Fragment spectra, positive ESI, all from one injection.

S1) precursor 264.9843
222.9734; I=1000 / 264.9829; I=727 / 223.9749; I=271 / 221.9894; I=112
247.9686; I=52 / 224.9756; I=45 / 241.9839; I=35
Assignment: Reads as inorganic or metal-containing ion. Elutes at 76.6 min.

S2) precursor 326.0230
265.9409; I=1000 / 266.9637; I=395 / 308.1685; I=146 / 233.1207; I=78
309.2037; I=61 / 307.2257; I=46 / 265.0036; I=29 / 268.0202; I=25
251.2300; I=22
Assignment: Reads as inorganic or metal-containing ion. A better scan would help confirm this. Elutes at 76.2 min.

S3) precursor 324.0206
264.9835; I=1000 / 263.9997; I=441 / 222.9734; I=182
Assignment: Mass differences fit C2H4O2 to 263.9997. Ranked ion formulas (unconfirmed): C10H14NO7S2+ (100% of fragment height); C13H11ClN3O3S+ (100% of fragment height). Elutes at 75.8 min.

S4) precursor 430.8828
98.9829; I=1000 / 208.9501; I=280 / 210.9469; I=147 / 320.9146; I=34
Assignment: Reads as inorganic or metal-containing ion. Elutes at 76.9 min.

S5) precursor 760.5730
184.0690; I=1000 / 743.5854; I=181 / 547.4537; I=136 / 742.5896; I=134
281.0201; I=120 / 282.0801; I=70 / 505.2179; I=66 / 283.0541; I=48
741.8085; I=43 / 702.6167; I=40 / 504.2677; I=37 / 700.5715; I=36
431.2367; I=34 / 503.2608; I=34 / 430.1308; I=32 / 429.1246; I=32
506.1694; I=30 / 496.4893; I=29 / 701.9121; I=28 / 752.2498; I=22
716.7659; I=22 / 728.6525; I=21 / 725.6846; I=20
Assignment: Tentative composition C45H78NO8+. Some main peaks are unassigned, so the spectrum may be mixed. Elutes at 76.1 min.

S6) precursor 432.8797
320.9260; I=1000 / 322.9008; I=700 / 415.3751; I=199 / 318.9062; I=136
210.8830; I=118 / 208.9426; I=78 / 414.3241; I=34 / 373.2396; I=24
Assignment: Reads as inorganic or metal-containing ion. A better scan would help confirm this. Elutes at 76.8 min.

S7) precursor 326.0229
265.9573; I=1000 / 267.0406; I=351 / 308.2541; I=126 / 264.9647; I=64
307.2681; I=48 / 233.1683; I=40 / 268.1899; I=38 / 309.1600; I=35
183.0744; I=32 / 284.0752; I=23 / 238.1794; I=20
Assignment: Reads as inorganic or metal-containing ion. A better scan would help confirm this. Elutes at 77.2 min.

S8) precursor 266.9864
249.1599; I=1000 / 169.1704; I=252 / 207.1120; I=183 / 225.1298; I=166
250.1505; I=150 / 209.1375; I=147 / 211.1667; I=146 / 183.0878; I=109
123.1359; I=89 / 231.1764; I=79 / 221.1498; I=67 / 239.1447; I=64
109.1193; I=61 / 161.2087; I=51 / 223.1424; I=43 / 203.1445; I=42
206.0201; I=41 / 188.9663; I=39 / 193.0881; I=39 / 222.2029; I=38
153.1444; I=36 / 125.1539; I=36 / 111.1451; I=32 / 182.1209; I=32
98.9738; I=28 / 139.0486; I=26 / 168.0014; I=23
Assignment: Reads as inorganic or metal-containing ion. A better scan would help confirm this. Elutes at 77.4 min.

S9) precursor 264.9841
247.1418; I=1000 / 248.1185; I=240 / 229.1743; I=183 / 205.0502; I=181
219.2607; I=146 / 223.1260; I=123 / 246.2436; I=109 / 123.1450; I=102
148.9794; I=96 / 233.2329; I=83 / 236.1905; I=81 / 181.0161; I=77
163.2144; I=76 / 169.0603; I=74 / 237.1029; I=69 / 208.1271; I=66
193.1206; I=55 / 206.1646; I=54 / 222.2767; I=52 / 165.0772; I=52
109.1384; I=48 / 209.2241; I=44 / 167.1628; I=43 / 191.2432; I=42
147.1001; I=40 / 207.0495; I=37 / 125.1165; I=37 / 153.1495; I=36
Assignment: Reads as inorganic or metal-containing ion. A better scan would help confirm this. Elutes at 75.6 min.

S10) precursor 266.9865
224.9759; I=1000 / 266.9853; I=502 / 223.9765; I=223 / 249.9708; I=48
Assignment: Reads as inorganic or metal-containing ion. Elutes at 76.3 min.

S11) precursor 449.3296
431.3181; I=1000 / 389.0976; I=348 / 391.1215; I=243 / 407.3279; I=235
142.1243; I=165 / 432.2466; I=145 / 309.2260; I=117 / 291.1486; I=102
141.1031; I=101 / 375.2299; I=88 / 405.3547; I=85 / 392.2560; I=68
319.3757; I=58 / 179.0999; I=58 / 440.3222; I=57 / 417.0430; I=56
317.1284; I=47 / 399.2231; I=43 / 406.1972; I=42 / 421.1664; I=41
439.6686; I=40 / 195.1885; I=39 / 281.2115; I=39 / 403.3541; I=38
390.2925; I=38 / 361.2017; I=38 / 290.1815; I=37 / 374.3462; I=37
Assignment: Mass differences fit H2O to 431.3181. Low-mass fragments fit 141.1031 C7H13N2O+. Elutes at 77.0 min.

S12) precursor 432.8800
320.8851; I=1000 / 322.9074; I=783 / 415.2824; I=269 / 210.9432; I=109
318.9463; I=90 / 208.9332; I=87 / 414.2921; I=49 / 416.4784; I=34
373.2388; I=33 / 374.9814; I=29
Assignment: Reads as inorganic or metal-containing ion. Elutes at 75.7 min.

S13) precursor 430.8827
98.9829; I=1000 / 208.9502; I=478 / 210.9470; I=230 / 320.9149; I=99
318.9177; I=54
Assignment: Reads as inorganic or metal-containing ion. Elutes at 75.9 min.

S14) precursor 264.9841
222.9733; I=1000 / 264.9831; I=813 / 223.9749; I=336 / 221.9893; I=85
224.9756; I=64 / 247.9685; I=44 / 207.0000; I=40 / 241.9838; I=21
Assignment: Reads as inorganic or metal-containing ion. Elutes at 77.6 min.

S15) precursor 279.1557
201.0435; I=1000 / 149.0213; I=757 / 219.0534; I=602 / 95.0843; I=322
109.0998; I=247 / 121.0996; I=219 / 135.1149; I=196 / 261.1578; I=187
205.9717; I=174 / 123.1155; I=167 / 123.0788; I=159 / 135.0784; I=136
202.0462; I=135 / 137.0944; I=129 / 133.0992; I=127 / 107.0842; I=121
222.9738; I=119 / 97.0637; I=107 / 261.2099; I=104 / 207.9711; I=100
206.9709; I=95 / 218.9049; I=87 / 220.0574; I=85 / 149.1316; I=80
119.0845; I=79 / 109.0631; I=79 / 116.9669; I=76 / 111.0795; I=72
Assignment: Low-mass fragments fit 149.1316 C11H17+. Elutes at 75.4 min.

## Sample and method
Organism: Homo sapiens
MS platform: LTQ Orbitrap Velos
Preparation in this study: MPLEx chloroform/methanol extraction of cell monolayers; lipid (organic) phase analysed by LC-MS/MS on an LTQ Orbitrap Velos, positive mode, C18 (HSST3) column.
This injection: strain: Calu-3; treatment: pandemic H1N1 influenza virus (Cal04); extract: MPLEx chloroform/methanol, organic phase (lipids); method: lipidomics LC-MS/MS, positive mode, C18 column, LTQ Orbitrap Velos; material: cultured lung cells, lipid extract; time: 0 h
Title: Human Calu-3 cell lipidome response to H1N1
Tags: omics, lipidomics, H7N9
